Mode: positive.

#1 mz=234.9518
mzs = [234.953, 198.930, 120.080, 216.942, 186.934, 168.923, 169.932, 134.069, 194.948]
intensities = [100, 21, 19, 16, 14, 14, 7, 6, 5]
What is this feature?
Reads as inorganic or metal-containing ion. tR 94 s.

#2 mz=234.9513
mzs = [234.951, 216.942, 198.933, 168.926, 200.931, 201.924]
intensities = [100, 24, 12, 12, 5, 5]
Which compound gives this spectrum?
Reads as inorganic or metal-containing ion. tR 109 s.

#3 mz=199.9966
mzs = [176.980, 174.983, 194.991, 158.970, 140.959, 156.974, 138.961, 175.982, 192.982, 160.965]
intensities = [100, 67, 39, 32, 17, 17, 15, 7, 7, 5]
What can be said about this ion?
Reads as inorganic or metal-containing ion. tR 118 s.

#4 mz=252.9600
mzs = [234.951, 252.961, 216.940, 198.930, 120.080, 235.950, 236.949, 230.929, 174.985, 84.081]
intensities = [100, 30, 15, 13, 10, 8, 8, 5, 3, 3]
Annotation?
Reads as inorganic or metal-containing ion. tR 121 s.

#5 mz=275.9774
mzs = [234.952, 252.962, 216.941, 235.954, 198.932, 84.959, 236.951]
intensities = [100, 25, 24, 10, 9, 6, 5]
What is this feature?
Reads as inorganic or metal-containing ion. tR 123 s.

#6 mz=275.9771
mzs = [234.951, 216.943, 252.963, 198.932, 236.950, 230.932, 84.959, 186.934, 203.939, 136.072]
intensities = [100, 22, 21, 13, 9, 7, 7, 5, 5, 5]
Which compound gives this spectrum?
Reads as inorganic or metal-containing ion. tR 125 s.

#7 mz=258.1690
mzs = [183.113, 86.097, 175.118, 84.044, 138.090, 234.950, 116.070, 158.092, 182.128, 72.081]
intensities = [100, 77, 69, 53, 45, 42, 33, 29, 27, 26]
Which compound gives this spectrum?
By mass alone: 116.070 C5H10NO2+, 86.097 C5H12N+, 84.044 C4H6NO+, 72.081 C4H10N+. Often a marker: 86.097 (leucine or isoleucine immonium), 84.044 (glutamate or glutamine fragment); isomers are possible. tR 155 s.

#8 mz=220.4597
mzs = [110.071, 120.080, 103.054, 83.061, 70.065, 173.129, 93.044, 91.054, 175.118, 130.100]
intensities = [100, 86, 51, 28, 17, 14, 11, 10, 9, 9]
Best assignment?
Unassigned. tR 160 s.

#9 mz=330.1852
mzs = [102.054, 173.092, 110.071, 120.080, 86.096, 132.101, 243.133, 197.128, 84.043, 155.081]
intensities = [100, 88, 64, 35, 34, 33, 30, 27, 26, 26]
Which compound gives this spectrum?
Ranked ion formulas (unconfirmed): C15H28N3O3S+, score 0.15. By mass alone: 173.092 C7H13N2O3+, 110.071 C5H8N3+, 102.054 C4H8NO2+, 86.096 C5H12N+. Often a marker: 110.071 (histidine immonium), 86.096 (leucine or isoleucine immonium); isomers are possible. tR 161 s.

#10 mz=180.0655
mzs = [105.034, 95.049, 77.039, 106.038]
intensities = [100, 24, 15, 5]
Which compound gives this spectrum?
Composition C9H10NO3+; not identified further. This scan alone may not settle the call. tR 166 s.

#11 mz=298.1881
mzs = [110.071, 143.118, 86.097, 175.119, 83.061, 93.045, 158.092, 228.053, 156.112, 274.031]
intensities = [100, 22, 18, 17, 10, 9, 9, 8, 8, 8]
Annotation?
Ranked ion formulas (unconfirmed): C13H24N5O3+, score 0.08. By mass alone: 158.092 C6H12N3O2+, 110.071 C5H8N3+, 93.045 C5H5N2+, 86.097 C5H12N+, 83.061 C4H7N2+. Often a marker: 110.071 (histidine immonium), 86.097 (leucine or isoleucine immonium); isomers are possible. tR 167 s.

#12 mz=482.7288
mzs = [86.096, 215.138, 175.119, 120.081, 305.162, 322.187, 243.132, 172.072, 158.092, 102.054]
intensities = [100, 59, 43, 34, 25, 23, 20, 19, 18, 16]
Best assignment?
By mass alone: 158.092 C6H12N3O2+, 120.081 C8H10N+, 86.096 C5H12N+. Often a marker: 120.081 (phenylalanine immonium), 86.096 (leucine or isoleucine immonium); isomers are possible. tR 172 s.

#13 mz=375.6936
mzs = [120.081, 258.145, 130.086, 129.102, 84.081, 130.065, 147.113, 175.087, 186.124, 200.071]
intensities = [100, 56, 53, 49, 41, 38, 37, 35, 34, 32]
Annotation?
By mass alone: 130.086 C6H12NO2+, 130.065 C9H8N+, 129.102 C6H13N2O+, 120.081 C8H10N+, 84.081 C5H10N+. Often a marker: 130.065 (indole methylene), 120.081 (phenylalanine immonium), 84.081 (lysine or pipecolate immonium); isomers are possible. tR 175 s.

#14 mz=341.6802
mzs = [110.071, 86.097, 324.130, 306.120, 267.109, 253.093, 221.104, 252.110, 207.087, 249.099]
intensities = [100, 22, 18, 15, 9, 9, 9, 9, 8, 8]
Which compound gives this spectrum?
By mass alone: 110.071 C5H8N3+, 86.097 C5H12N+. Often a marker: 110.071 (histidine immonium), 86.097 (leucine or isoleucine immonium); isomers are possible. tR 175 s.

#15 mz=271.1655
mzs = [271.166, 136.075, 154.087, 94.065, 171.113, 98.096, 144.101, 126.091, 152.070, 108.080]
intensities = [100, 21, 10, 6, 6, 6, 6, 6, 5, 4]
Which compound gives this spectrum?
C13H23N2O4+; most likely C13H22N2O4 as [M+H]+. No structure assigned. tR 175 s.
Peak assignments: 271.166 = C13H23N2O4+ precursor; 171.113 = C8H15N2O2+ loss of C5H8O2; 154.087 = C8H12NO2+ loss of C5H11NO2; 152.070 = C8H10NO2+ loss of C5H13NO2; 144.101 = C7H14NO2+ loss of C6H9NO2; 136.075 = C8H10NO+ loss of C5H13NO3; 126.091 = C7H12NO+ loss of C6H11NO3; 108.080 = C7H10N+ loss of C6H13NO4; 98.096 = C6H12N+ loss of C7H11NO4; 94.065 = C6H8N+ loss of C7H15NO4
Possible structures for C13H22N2O4 [M+H]+ (probability): 10% O=C(O)CCCCN=CCC=NCCCCC(=O)O (in silico); 90% not listed

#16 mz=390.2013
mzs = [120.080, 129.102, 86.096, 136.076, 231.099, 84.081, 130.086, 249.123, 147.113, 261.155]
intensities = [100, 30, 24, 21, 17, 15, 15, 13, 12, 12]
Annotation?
By mass alone: 147.113 C6H15N2O2+, 136.076 C8H10NO+, 130.086 C6H12NO2+, 120.080 C8H10N+, 86.096 C5H12N+, 84.081 C5H10N+. Often a marker: 136.076 (tyrosine immonium), 120.080 (phenylalanine immonium), 86.096 (leucine or isoleucine immonium); isomers are possible. tR 175 s.

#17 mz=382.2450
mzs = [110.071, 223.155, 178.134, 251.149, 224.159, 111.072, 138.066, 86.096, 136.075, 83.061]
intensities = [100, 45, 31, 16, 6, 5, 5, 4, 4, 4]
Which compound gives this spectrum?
[M+H]+ of C18H31N5O4; a weak lead is CCC(C)C(NC(=O)C(NC(=O)C(N)Cc1cnc[nH]1)C(C)CC)C(=O)O or something close to it. tR 178 s.
Peak assignments: 251.149 = C12H19N4O2+ loss of C6H13NO2; 223.155 = C11H19N4O+ loss of C7H13NO3; 178.134 = C10H16N3+; 138.066 = C6H8N3O+; 136.075 = C8H10NO+; 110.071 = C5H8N3+; 86.096 = C5H12N+
Possible structures for C18H31N5O4 [M+H]+ (probability): 16% CC(C)CC(NC(=O)C(CC(C)C)NC(=O)C(N)Cc1cnc[nH]1)C(=O)O; 8% CCC(C)C(NC(=O)C(CC(C)C)NC(=O)C(N)Cc1cnc[nH]1)C(=O)O; 8% CCC(C)C(NC(=O)C(NC(=O)C(N)Cc1cnc[nH]1)C(C)CC)C(=O)O; 6% CCC(C)C(NC(=O)C(N)Cc1cnc[nH]1)C(=O)NC(CC(C)C)C(=O)O; 62% not listed

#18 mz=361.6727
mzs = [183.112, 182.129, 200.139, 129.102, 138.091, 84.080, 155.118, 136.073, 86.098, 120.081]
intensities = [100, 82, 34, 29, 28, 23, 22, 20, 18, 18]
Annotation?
By mass alone: 155.118 C8H15N2O+, 129.102 C6H13N2O+, 120.081 C8H10N+, 84.080 C5H10N+. Often a marker: 120.081 (phenylalanine immonium), 84.080 (lysine or pipecolate immonium); isomers are possible. tR 180 s.

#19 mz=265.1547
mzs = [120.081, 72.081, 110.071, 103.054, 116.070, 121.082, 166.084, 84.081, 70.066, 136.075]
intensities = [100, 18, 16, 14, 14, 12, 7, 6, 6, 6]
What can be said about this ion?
C14H21N2O3+; most likely C14H20N2O3 as [M+H]+. No structure assigned. Likely class: Carboxylic acids and derivatives. tR 181 s.
Peak assignments: 136.075 = C8H10NO+ loss of C6H11NO2; 120.081 = C8H10N+ loss of C6H11NO3; 116.070 = C5H10NO2+ loss of C9H11NO; 103.054 = C8H7+ loss of C6H14N2O3; 84.081 = C5H10N+ loss of C9H11NO3; 72.081 = C4H10N+ loss of C10H11NO3; 70.066 = C4H8N+ loss of C10H13NO3
Possible structures for C14H20N2O3 [M+H]+ (probability): 10% Valylphenylalanine, CC(C)C(N)C(=O)NC(Cc1ccccc1)C(=O)O; 90% not listed

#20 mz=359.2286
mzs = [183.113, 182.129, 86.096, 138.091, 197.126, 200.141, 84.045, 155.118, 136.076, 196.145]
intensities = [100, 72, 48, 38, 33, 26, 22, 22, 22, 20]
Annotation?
[M+H]+ of C16H30N4O5; a weak lead is Gln-Val-Leu, CC(C)CC(NC(=O)C(NC(=O)C(N)CCC(N)=O)C(C)C)C(=O)O or something close to it. tR 181 s.
Peak assignments: 183.113 = C9H15N2O2+ loss of C7H16N2O3; 182.129 = C9H16N3O+ loss of C7H15NO4; 155.118 = C8H15N2O+; 138.091 = C8H12NO+; 136.076 = C8H10NO+; 86.096 = C5H12N+; 84.045 = C4H6NO+
Possible structures for C16H30N4O5 [M+H]+ (probability): 37% Gln-Val-Leu, CC(C)CC(NC(=O)C(NC(=O)C(N)CCC(N)=O)C(C)C)C(=O)O; 11% Gln-Val-Ile, CCC(C)C(NC(=O)C(NC(=O)C(N)CCC(N)=O)C(C)C)C(=O)O; 52% not listed

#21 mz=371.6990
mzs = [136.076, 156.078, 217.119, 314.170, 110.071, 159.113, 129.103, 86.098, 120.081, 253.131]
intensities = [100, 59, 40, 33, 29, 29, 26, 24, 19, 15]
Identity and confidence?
By mass alone: 136.076 C8H10NO+, 129.103 C6H13N2O+, 120.081 C8H10N+, 110.071 C5H8N3+. Often a marker: 136.076 (tyrosine immonium), 120.081 (phenylalanine immonium), 110.071 (histidine immonium); isomers are possible. tR 185 s.

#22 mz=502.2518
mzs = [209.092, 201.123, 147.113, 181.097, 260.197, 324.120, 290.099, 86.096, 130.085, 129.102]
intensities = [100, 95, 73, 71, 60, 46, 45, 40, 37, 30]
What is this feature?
Tentative composition C21H36N5O9+. This spectrum alone may not be enough to confirm it. tR 191 s.
Peak assignments: 290.099 = C10H16N3O7+; 260.197 = C12H26N3O3+; 209.092 = C10H13N2O3+; 201.123 = C9H17N2O3+; 181.097 = C9H13N2O2+; 147.113 = C6H15N2O2+; 130.085 = C6H12NO2+; 129.102 = C6H13N2O+; 86.096 = C5H12N+

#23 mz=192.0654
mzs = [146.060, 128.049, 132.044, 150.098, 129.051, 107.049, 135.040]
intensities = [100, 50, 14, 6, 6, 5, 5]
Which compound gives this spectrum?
[M+H]+ of C10H9NO3, probably (2-oxo-2,3-dihydro-1H-indol-3-yl)acetic acid, O=C(O)CC1C(O)=Nc2ccccc21. Likely class: Indoles and derivatives. tR 195 s.
Peak assignments: 146.060 = C9H8NO+ loss of CH2O2; 132.044 = C8H6NO+ (piece *C1C(O)=Nc2ccccc21); 128.049 = C9H6N+ loss of CH2O2 + H2O; 107.049 = C7H7O+ loss of C3H3NO2
Possible structures for C10H9NO3 [M+H]+ (probability): 87% (2-oxo-2,3-dihydro-1H-indol-3-yl)acetic acid, O=C(O)CC1C(O)=Nc2ccccc21; 13% not listed

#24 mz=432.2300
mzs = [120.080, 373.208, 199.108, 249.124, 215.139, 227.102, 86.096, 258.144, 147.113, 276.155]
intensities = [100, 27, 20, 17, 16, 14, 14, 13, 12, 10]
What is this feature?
By mass alone: 147.113 C6H15N2O2+, 120.080 C8H10N+, 86.096 C5H12N+. Often a marker: 120.080 (phenylalanine immonium); isomers are possible. tR 197 s.

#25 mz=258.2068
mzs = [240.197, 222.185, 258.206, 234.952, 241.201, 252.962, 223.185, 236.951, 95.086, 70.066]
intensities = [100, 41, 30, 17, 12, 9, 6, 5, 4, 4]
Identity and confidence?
C14H28NO3+; most likely C14H27NO3 as [M+H]+. No structure assigned. This scan alone may not settle the call. tR 203 s.
Peak assignments: 258.206 = C14H28NO3+ precursor; 240.197 = C14H26NO2+ loss of H2O; 222.185 = C14H24NO+ loss of 2 H2O; 95.086 = C7H11+ loss of C7H17NO3

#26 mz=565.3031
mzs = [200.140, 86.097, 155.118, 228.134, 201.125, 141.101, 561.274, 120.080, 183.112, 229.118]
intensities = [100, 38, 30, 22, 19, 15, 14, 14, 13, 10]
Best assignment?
By mass alone: 155.118 C8H15N2O+, 120.080 C8H10N+, 86.097 C5H12N+. Often a marker: 86.097 (leucine or isoleucine immonium); isomers are possible. tR 209 s.

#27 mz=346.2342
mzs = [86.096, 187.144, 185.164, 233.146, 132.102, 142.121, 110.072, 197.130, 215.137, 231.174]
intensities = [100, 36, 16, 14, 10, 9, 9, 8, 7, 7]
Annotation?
C16H32N3O5+; most likely C16H31N3O5 as [M+H]+. No structure assigned. Likely class: Polypeptides. This scan alone may not settle the call. tR 209 s.
Peak assignments: 187.144 = C9H19N2O2+ loss of C7H13NO3; 185.164 = C10H21N2O+ loss of C6H11NO4; 132.102 = C6H14NO2+; 86.096 = C5H12N+

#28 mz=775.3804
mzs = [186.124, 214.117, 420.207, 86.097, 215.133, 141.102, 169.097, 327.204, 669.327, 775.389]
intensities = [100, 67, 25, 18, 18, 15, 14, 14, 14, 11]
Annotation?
By mass alone: 141.102 C7H13N2O+, 86.097 C5H12N+. Often a marker: 86.097 (leucine or isoleucine immonium); isomers are possible. tR 210 s.

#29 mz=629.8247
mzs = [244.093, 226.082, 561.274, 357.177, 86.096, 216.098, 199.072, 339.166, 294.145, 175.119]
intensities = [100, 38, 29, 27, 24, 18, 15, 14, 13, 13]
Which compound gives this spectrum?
By mass alone: 86.096 C5H12N+. Often a marker: 86.096 (leucine or isoleucine immonium); isomers are possible. tR 211 s.

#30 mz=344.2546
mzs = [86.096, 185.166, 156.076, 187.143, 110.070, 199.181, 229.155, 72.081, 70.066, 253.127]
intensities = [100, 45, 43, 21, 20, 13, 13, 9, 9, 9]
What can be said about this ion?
C17H34N3O4+; most likely C17H33N3O4 as [M+H]+. No structure assigned. This scan alone may not settle the call. tR 212 s.
Peak assignments: 229.155 = C11H21N2O3+ loss of C6H13NO; 199.181 = C11H23N2O+ loss of C6H11NO3; 187.143 = C9H19N2O2+ loss of C8H15NO2; 156.076 = C6H10N3O2+ loss of C11H24O2; 86.096 = C5H12N+; 72.081 = C4H10N+

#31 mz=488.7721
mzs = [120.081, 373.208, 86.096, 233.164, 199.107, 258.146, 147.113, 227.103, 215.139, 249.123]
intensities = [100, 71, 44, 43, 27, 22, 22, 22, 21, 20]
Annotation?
By mass alone: 147.113 C6H15N2O2+, 120.081 C8H10N+, 86.096 C5H12N+. Often a marker: 120.081 (phenylalanine immonium), 86.096 (leucine or isoleucine immonium); isomers are possible. tR 217 s.

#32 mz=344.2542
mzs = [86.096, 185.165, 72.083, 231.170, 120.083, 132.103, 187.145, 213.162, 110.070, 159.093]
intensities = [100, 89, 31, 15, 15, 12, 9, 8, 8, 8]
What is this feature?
C17H34N3O4+; most likely C17H33N3O4 as [M+H]+. No structure assigned. This scan alone may not settle the call. tR 219 s.
Peak assignments: 231.170 = C11H23N2O3+ loss of C6H11NO; 185.165 = C10H21N2O+ loss of C7H13NO3; 132.103 = C6H14NO2+; 86.096 = C5H12N+

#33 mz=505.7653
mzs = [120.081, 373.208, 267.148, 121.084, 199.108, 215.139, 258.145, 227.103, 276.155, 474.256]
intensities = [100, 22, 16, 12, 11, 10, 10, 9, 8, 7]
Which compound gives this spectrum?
By mass alone: 120.081 C8H10N+. Often a marker: 120.081 (phenylalanine immonium); isomers are possible. tR 222 s.

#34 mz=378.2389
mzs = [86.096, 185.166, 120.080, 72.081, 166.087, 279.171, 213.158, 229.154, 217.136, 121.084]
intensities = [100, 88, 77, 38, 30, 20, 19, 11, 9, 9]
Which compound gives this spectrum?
[M+H]+ of C20H31N3O4; a weak lead is Val-Ile-Phe, CCC(C)C(NC(=O)C(N)C(C)C)C(=O)NC(Cc1ccccc1)C(=O)O or something close to it. Likely class: Polypeptides. tR 229 s.
Peak assignments: 279.171 = C15H23N2O3+ loss of C5H9NO; 229.154 = C11H21N2O3+ loss of C9H11NO; 185.166 = C10H21N2O+ loss of C10H11NO3; 166.087 = C9H12NO2+; 120.080 = C8H10N+; 86.096 = C5H12N+; 72.081 = C4H10N+
Possible structures for C20H31N3O4 [M+H]+ (probability): 19% Val-Leu-Phe, CC(C)CC(NC(=O)C(N)C(C)C)C(=O)NC(Cc1ccccc1)C(=O)O; 8% Val-Ile-Phe, CCC(C)C(NC(=O)C(N)C(C)C)C(=O)NC(Cc1ccccc1)C(=O)O; 73% not listed

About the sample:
Organism: Mus musculus
Instrument: maXis
Preparation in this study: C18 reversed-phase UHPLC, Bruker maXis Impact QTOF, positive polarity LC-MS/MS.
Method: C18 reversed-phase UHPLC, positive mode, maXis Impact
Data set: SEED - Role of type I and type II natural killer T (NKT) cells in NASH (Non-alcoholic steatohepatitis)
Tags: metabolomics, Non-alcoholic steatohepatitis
